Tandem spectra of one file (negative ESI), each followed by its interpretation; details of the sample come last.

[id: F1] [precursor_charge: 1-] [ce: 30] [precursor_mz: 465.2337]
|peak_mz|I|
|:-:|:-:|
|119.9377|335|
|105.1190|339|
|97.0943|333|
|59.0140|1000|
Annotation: Tentative composition C21H37O11-. Some main peaks are unassigned, so the spectrum may be mixed. The spectrum may be mixed. tR 26.4 min.

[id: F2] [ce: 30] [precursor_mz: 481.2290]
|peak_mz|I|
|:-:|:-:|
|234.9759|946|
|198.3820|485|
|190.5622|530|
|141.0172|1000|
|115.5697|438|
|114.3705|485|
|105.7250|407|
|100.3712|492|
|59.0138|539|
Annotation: Tentative composition C21H37O12-. This ion alone may not settle the call. Some main peaks are unassigned, so the spectrum may be mixed. The spectrum may be mixed. tR 26.4 min.

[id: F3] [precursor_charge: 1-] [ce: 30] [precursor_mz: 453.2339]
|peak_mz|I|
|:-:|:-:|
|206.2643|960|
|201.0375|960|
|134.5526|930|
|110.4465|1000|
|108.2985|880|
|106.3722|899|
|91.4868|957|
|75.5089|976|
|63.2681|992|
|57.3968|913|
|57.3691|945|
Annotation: Tentative composition C20H37O11-. This ion alone may not settle the call. Some main peaks are unassigned, so the spectrum may be mixed. tR 26.4 min.

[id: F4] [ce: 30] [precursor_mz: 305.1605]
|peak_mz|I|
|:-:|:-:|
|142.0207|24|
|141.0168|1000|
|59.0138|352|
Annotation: The ion is C14H25O7-. This ion alone may not settle the call. Some main peaks are unassigned, so the spectrum may be mixed. The spectrum may be mixed. tR 26.4 min.

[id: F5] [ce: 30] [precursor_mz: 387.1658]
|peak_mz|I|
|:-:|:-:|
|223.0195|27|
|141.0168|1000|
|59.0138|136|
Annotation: The ion is C18H27O9-. This ion alone may not settle the call. Some main peaks are unassigned, so the spectrum may be mixed. The spectrum may be mixed. tR 26.4 min.

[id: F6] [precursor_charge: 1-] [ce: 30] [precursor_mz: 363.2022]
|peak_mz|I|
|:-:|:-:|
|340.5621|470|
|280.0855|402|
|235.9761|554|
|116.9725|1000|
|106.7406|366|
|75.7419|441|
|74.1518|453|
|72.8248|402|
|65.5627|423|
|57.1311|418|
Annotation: Tentative composition C17H31O8-. This scan alone may not settle the call. Some main peaks are unassigned, so the spectrum may be mixed. The spectrum may be mixed. tR 26.4 min.

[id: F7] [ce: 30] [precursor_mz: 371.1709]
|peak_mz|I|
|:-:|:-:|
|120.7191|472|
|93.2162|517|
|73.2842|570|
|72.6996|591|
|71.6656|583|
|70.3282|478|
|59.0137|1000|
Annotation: The ion is C18H27O8-. This scan alone may not settle the call. Some main peaks are unassigned, so the spectrum may be mixed. The spectrum may be mixed. tR 26.4 min.

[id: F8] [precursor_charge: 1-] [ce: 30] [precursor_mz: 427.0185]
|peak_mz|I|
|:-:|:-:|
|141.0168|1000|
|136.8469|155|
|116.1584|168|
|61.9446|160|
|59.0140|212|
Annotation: Likely salt cluster ion: C10H16O11Na5-. This scan alone may not settle the call. tR 26.4 min.

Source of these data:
Sample origin: Caenorhabditis elegans
Mass spectrometer: Thermo Orbitrap ID-X Tribrid
Preparation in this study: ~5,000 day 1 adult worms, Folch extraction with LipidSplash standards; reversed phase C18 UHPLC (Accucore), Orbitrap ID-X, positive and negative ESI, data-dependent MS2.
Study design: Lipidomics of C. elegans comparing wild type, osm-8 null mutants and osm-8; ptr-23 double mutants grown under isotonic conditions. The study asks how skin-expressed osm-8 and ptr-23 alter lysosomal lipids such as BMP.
Material: whole worms (day 1 adults)
Time: day 1 adult
Method: negative mode lipidomics, C18
Genotype: wild type
Medium: NGM plates with OP50, 51 mM NaCl
Data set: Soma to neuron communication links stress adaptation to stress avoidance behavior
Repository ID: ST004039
